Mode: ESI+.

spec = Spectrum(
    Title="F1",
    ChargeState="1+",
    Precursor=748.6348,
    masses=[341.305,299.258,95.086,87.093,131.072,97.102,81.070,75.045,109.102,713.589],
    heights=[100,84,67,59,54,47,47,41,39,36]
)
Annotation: Fragments with one fitting formula: 109.102 C8H13+, 97.102 C7H13+, 95.086 C7H11+, 81.070 C6H9+, 75.045 C3H7O2+. No formula scored well. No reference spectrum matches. Observed at 6.6 min.

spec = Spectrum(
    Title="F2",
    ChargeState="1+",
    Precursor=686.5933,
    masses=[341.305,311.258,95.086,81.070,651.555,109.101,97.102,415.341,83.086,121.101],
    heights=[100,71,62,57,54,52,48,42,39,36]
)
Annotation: The ion is C40H80NO7+. Class: Glycerolipids. Estimated probability 0.99. Observed at 6.6 min.
Fragment ions: 81.070 C6H9+ | 83.086 C6H11+ | 95.086 C7H11+ | 97.102 C7H13+ | 109.101 C8H13+ | 121.101 C9H13+

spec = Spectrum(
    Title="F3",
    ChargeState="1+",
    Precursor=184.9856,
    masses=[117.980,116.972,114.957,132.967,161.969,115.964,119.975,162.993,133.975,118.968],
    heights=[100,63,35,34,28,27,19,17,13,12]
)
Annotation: Reads as inorganic or metal-containing ion. Estimated probability 0.80. Observed at 6.6 min.

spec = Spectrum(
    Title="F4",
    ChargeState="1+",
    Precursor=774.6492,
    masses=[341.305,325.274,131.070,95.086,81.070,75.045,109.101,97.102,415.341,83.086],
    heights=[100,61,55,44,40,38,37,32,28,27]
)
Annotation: Fragments with one fitting formula: 109.101 C8H13+, 97.102 C7H13+, 95.086 C7H11+, 83.086 C6H11+, 81.070 C6H9+, 75.045 C3H7O2+. No formula scored well. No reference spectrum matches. Observed at 6.6 min.

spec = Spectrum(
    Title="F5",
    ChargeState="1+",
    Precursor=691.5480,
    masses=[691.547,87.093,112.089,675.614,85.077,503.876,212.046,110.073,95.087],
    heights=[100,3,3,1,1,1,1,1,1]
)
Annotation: The ion is C40H76NaO7+. This ion alone may not settle the call. Observed at 6.6 min.

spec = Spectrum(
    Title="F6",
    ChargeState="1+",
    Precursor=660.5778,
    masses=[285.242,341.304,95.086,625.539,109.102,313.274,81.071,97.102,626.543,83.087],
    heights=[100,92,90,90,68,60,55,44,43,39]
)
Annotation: Fragments with one fitting formula: 109.102 C8H13+, 97.102 C7H13+, 95.086 C7H11+, 81.071 C6H9+. No formula scored well. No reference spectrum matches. Observed at 6.6 min.

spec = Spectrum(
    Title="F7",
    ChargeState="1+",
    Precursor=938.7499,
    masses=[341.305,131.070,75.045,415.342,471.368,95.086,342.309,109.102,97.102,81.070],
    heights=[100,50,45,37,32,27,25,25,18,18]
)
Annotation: Fragments with one fitting formula: 109.102 C8H13+, 97.102 C7H13+, 95.086 C7H11+, 81.070 C6H9+, 75.045 C3H7O2+. No formula scored well. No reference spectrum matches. Observed at 6.6 min.

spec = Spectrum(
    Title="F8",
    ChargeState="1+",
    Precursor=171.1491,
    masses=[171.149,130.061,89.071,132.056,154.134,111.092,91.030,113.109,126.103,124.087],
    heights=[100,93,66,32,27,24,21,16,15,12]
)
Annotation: Tentative composition C9H19N2O+. The call may need more than this one scan. Observed at 6.6 min.

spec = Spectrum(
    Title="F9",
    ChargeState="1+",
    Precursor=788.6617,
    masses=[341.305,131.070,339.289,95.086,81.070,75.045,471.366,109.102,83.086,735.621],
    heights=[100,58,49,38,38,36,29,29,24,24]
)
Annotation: Ion C45H90NO9+, likely [M+NH4]+ of C45H86O9; structure open. Class: Glycerolipids. Estimated probability 0.92. Observed at 6.7 min.
Fragment ions: 75.045 C3H7O2+ | 81.070 C6H9+ | 83.086 C6H11+ | 95.086 C7H11+ | 109.102 C8H13+ | 131.070 C6H11O3+
Chance of each structure for C45H86O9 [M+NH4]+: 0.13 CCCCCCCCC=CCCCCCCCC(=O)OCC(O)COCC(O)COCC(O)COC(=O)CCCCCCCCCCCCCCCCC (in silico) | 0.05 CCCCCCCCC=CCCCCCCCC(=O)OCC(COC(=O)CCCCCCCCCCCCCCCCC)OCC(CO)OCC(O)CO | 0.82 other

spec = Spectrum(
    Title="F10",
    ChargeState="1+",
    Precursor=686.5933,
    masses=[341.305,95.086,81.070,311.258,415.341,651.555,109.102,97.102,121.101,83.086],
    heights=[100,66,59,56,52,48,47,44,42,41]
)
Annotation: The ion is C40H80NO7+. Class: Glycerolipids. Estimated probability 0.99. Observed at 6.7 min.
Fragment ions: 81.070 C6H9+ | 83.086 C6H11+ | 95.086 C7H11+ | 97.102 C7H13+ | 109.102 C8H13+ | 121.101 C9H13+

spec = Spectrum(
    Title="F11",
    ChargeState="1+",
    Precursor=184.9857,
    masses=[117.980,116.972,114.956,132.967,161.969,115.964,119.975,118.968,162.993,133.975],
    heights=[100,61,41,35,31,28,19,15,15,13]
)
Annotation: Reads as inorganic or metal-containing ion. Estimated probability 0.80. Observed at 6.7 min.

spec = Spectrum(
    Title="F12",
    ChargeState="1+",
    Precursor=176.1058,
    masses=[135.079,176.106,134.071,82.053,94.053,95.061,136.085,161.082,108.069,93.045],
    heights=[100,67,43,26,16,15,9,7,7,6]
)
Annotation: Fragments with one fitting formula: 134.071 C7H8N3+. No formula scored well. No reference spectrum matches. Observed at 6.7 min.

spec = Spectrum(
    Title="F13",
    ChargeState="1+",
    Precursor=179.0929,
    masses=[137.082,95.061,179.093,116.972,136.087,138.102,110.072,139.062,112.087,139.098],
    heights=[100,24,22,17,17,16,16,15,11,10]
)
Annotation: Ion C8H11N4O+, likely [M+H]+ of C8H10N4O; structure open. Estimated probability 0.84. Observed at 6.7 min.
Fragment ions: 95.061 C5H7N2+ (loss of C3H4N2O) | 110.072 C5H8N3+ (loss of C3H3NO) | 112.087 C5H10N3+ (loss of C3HNO) | 136.087 C7H10N3+ (loss of HNCO) | 137.082 C6H9N4+ (loss of C2H2O) | 139.062 C5H7N4O+ (loss of C3H4) | 179.093 C8H11N4O+ precursor

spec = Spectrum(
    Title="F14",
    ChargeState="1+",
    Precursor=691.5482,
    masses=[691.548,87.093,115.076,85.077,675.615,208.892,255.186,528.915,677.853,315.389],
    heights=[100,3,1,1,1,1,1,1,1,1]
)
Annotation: The ion is C40H76NaO7+. This ion alone may not settle the call. Observed at 6.7 min.

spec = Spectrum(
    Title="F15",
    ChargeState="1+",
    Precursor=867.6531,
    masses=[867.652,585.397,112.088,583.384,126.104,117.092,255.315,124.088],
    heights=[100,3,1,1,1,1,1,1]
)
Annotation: Fragments with one fitting formula: 124.088 C6H10N3+, 117.092 C6H13O2+. No formula scored well. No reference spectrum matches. Observed at 6.7 min.

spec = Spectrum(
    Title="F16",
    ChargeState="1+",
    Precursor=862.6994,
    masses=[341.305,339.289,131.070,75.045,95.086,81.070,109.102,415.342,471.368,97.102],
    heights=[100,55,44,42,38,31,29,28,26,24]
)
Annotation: Fragments with one fitting formula: 109.102 C8H13+, 97.102 C7H13+, 95.086 C7H11+, 81.070 C6H9+, 75.045 C3H7O2+. No formula scored well. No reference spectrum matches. Observed at 6.7 min.

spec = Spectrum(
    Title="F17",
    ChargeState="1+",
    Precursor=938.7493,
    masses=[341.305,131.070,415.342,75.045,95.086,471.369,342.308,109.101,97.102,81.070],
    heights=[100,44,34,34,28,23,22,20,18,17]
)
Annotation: Fragments with one fitting formula: 109.101 C8H13+, 97.102 C7H13+, 95.086 C7H11+, 81.070 C6H9+, 75.045 C3H7O2+. No formula scored well. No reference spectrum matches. Observed at 6.7 min.

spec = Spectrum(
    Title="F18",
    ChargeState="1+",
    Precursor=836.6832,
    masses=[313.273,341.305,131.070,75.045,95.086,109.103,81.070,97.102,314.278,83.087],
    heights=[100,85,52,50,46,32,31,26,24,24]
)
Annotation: Fragments with one fitting formula: 97.102 C7H13+, 95.086 C7H11+, 81.070 C6H9+, 75.045 C3H7O2+. No formula scored well. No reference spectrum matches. Observed at 6.8 min.

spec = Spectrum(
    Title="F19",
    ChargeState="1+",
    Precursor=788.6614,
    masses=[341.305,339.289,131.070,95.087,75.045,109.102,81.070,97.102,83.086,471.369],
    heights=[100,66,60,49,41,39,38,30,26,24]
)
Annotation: Ion C45H90NO9+, likely [M+NH4]+ of C45H86O9; structure open. Class: Glycerolipids. Estimated probability 0.93. Observed at 6.8 min.
Fragment ions: 75.045 C3H7O2+ | 81.070 C6H9+ | 83.086 C6H11+ | 97.102 C7H13+ | 109.102 C8H13+ | 131.070 C6H11O3+ | 471.369 C27H51O6+
Chance of each structure for C45H86O9 [M+NH4]+: 0.13 CCCCCCCCC=CCCCCCCCC(=O)OCC(O)COCC(O)COCC(O)COC(=O)CCCCCCCCCCCCCCCCC (in silico) | 0.05 CCCCCCCCC=CCCCCCCCC(=O)OCC(COC(=O)CCCCCCCCCCCCCCCCC)OCC(CO)OCC(O)CO | 0.82 other

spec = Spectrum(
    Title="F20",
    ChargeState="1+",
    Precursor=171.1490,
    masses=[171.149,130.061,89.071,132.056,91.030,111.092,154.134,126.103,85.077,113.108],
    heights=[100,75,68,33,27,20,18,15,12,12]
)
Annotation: Tentative composition C9H19N2O+. The call may need more than this one scan. Observed at 6.8 min.

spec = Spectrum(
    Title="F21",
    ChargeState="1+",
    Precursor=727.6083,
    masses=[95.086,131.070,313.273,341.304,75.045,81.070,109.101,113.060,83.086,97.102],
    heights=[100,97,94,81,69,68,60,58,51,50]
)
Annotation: Fragments with one fitting formula: 113.060 C6H9O2+, 109.101 C8H13+, 97.102 C7H13+, 95.086 C7H11+, 83.086 C6H11+, 81.070 C6H9+, 75.045 C3H7O2+. No formula scored well. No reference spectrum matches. Observed at 6.8 min.

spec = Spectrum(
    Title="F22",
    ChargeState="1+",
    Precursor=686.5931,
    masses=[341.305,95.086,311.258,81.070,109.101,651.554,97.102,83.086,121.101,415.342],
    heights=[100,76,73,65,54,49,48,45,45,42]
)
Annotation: The ion is C40H80NO7+. Class: Glycerolipids. Estimated probability 0.99. Observed at 6.8 min.
Fragment ions: 81.070 C6H9+ | 83.086 C6H11+ | 95.086 C7H11+ | 97.102 C7H13+ | 109.101 C8H13+ | 121.101 C9H13+

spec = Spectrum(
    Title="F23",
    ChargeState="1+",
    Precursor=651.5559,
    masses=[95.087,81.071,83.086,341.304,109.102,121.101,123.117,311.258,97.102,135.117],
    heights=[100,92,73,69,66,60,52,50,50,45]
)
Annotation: Tentative composition C40H75O6+. Class: Glycerolipids. Estimated probability 0.89. Observed at 6.8 min.
Fragment ions: 81.071 C6H9+ | 83.086 C6H11+ | 97.102 C7H13+ | 109.102 C8H13+ | 121.101 C9H13+ | 123.117 C9H15+ | 135.117 C10H15+ | 311.258 C19H35O3+

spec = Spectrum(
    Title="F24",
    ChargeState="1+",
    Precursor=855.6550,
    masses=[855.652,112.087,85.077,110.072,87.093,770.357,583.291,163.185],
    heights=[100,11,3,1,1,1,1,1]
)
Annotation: Fragments with one fitting formula: 112.087 C5H10N3+, 87.093 C4H11N2+. No formula scored well. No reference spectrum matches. Observed at 6.8 min.

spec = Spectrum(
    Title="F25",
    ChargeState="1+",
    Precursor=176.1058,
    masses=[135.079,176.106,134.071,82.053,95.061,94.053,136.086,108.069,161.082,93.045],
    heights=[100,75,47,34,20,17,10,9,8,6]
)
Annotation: Fragments with one fitting formula: 134.071 C7H8N3+. No formula scored well. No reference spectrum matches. Observed at 6.8 min.

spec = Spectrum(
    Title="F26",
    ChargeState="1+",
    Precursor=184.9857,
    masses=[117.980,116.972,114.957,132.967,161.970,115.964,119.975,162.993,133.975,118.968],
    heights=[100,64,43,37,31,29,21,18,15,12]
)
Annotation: Reads as inorganic or metal-containing ion. Estimated probability 0.80. Observed at 6.8 min.

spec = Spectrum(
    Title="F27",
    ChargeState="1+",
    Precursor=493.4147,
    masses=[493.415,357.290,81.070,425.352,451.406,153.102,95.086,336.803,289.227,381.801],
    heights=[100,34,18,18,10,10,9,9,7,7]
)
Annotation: Precursor loses C2H2O to 451.406. Fragments with one fitting formula: 95.086 C7H11+, 81.070 C6H9+. No formula scored well. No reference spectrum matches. Observed at 6.8 min.

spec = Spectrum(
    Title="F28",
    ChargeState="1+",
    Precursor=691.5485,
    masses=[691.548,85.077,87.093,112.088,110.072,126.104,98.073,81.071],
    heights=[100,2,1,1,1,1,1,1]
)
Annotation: The ion is C40H76NaO7+. This ion alone may not settle the call. Observed at 6.8 min.

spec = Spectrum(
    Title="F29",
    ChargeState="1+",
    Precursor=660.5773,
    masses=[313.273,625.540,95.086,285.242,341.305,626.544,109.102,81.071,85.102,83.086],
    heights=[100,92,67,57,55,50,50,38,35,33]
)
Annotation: Ion C38H78NO7+, likely [M+NH4]+ of C38H74O7; structure open. Observed at 6.8 min.

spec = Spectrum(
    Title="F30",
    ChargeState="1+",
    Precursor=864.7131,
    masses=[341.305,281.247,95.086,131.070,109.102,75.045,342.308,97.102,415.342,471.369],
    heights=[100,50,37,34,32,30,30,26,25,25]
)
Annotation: Fragments with one fitting formula: 109.102 C8H13+, 97.102 C7H13+, 95.086 C7H11+, 75.045 C3H7O2+. No formula scored well. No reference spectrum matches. Observed at 6.8 min.

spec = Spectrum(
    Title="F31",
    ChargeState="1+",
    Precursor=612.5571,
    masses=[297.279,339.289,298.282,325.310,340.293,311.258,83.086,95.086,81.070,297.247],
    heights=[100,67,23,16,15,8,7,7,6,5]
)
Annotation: The ion is C37H74NO5+. Observed at 6.8 min.

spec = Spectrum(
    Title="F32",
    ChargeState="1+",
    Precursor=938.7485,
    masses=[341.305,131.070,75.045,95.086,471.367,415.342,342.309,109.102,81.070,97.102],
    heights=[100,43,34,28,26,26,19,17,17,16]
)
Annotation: Fragments with one fitting formula: 131.070 C6H11O3+, 109.102 C8H13+, 97.102 C7H13+, 95.086 C7H11+, 81.070 C6H9+, 75.045 C3H7O2+. No formula scored well. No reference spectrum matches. Observed at 6.8 min.

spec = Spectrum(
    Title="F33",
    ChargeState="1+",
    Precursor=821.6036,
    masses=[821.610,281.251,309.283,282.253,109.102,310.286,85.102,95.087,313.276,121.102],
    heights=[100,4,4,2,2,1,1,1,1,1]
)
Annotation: Fragments with one fitting formula: 85.102 C6H13+. No formula scored well. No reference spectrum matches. Observed at 6.8 min.

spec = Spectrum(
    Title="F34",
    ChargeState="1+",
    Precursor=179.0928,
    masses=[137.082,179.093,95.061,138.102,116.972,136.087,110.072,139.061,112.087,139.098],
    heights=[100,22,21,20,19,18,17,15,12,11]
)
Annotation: Ion C8H11N4O+, likely [M+H]+ of C8H10N4O; structure open. Estimated probability 0.83. Observed at 6.8 min.
Fragment ions: 95.061 C5H7N2+ (loss of C3H4N2O) | 110.072 C5H8N3+ (loss of C3H3NO) | 112.087 C5H10N3+ (loss of C3HNO) | 136.087 C7H10N3+ (loss of HNCO) | 137.082 C6H9N4+ (loss of C2H2O) | 139.061 C5H7N4O+ (loss of C3H4) | 179.093 C8H11N4O+ precursor

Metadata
Organism or sample type: Homo sapiens
Acquired on: Q Exactive
Preparation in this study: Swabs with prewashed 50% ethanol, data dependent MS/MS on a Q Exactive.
Extract: 50% ethanol swab
Material: skin or object surface swab
Study: MS Group 4 Person 4.1 through 4.4
